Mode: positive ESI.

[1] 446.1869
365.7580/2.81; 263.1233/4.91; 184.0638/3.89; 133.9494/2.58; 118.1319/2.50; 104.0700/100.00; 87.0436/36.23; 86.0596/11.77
Small ions: 104.0700 C4H10NO2+, 87.0436 C4H7O2+, 86.0596 C4H8NO+. Formula: undetermined. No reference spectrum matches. Retention time: 1.8 min.

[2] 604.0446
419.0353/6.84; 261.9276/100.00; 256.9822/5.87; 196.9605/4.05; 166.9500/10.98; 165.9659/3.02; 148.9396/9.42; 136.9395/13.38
Reads as inorganic or metal-containing ion. (p = 0.65). Retention time: 1.7 min.

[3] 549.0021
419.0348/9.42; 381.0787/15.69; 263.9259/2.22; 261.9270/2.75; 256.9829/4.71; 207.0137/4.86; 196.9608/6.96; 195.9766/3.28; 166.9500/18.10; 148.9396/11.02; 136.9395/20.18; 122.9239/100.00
Reads as inorganic or metal-containing ion. (p = 0.80). Retention time: 1.7 min.

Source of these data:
Species: Sorghum bicolor
MS platform: Orbitrap Fusion
Method: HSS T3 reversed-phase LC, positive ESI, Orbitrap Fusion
Material: root
Strain: accession PI29
Study: Sorghum Root Metabolomics
Keywords: Sorghum, root, plant
MassIVE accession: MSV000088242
